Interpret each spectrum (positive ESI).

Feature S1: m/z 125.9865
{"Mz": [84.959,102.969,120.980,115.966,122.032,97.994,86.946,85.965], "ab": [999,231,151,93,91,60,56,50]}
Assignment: Reads as calcium adduct ion (CaC3H4NO2+). Confidence 0.65. RT = 778 s

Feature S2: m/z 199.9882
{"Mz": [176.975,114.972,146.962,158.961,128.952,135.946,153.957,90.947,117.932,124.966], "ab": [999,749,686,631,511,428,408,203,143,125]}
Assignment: Reads as inorganic or metal-containing ion. Confidence 0.80. RT = 780 s

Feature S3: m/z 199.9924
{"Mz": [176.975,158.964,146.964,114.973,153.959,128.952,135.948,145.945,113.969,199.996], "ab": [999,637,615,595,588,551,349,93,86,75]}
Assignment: Reads as inorganic or metal-containing ion. Confidence 0.80. RT = 782 s

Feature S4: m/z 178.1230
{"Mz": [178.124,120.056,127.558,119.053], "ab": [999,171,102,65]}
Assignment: The ion is C11H16NO+. A better scan would help confirm this. RT = 733 s

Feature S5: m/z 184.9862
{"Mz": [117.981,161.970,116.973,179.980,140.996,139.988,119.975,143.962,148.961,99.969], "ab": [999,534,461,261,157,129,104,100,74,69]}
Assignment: Reads as inorganic or metal-containing ion. Confidence 0.80. RT = 771 s

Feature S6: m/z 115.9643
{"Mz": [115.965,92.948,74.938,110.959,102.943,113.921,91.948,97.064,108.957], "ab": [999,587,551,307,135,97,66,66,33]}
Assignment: Reads as inorganic or metal-containing ion. Confidence 0.80. RT = 771 s

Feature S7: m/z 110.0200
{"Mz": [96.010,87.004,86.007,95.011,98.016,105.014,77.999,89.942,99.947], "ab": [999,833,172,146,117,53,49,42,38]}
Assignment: Reads as magnesium adduct ion (MgC2H4N3O+). A better scan would help confirm this. Confidence 0.90. RT = 758 s

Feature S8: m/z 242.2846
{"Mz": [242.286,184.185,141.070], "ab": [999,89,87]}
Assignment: The ion is C16H36N+. A better scan would help confirm this. RT = 708 s

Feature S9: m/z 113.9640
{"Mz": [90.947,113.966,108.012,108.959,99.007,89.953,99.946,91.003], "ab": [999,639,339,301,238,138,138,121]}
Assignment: Reads as inorganic or metal-containing ion. Confidence 0.80. RT = 768 s

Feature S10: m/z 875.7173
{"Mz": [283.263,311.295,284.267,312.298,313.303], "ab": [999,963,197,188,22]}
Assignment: Tentative composition C50H99O11+. Confidence 0.80. RT = 718 s.
Fragment ions: 311.295 C20H39O2+ | 283.263 C18H35O2+

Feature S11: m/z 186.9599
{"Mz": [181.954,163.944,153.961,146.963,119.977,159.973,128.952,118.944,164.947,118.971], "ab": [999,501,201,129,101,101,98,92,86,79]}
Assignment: Reads as inorganic or metal-containing ion. Confidence 0.80. RT = 782 s

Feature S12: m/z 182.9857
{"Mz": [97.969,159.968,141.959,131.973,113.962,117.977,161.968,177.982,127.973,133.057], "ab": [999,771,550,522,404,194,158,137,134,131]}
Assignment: Reads as inorganic or metal-containing ion. Confidence 0.80. RT = 780 s

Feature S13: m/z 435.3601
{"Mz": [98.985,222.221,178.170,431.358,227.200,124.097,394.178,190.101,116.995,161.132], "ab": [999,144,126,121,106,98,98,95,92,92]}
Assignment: Tentatively Tris(2-ethylhexyl)phosphate, CCCCC(CC)COP(=O)(OCC(CC)CCCC)OCC(CC)CCCC or a related isomer (C24H51O4P, [M+H]+). Class: Organic phosphoric acids and derivatives. Confidence 0.60. RT = 716 s.
Ranked candidates for C24H51O4P [M+H]+: Tris(2-ethylhexyl)phosphate, CCCCC(CC)COP(=O)(OCC(CC)CCCC)OCC(CC)CCCC, p=0.39 | didodecyl hydrogen phosphate, CCCCCCCCCCCCOP(=O)(O)OCCCCCCCCCCCC, p=0.04 | trioctyl phosphate, CCCCCCCCOP(=O)(OCCCCCCCC)OCCCCCCCC, p=0.03 | none of these, p=0.54
Fragment ions: 98.985 H4O4P+

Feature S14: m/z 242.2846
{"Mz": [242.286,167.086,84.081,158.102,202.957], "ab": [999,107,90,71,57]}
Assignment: The ion is C16H36N+. RT = 739 s

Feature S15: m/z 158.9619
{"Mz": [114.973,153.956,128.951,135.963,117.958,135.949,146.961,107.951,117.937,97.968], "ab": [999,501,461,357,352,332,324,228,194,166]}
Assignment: Reads as inorganic or metal-containing ion. A better scan would help confirm this. Confidence 0.78. RT = 773 s

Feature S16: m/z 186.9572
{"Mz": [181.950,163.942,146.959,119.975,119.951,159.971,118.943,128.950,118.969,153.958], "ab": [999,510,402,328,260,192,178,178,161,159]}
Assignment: Reads as inorganic or metal-containing ion. Confidence 0.80. RT = 777 s

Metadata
Sample origin: Homo sapiens
Instrument: maXis
Method: maXis QTOF LC-MS
Treatment: diet with fewer than 10 types of plants
Project: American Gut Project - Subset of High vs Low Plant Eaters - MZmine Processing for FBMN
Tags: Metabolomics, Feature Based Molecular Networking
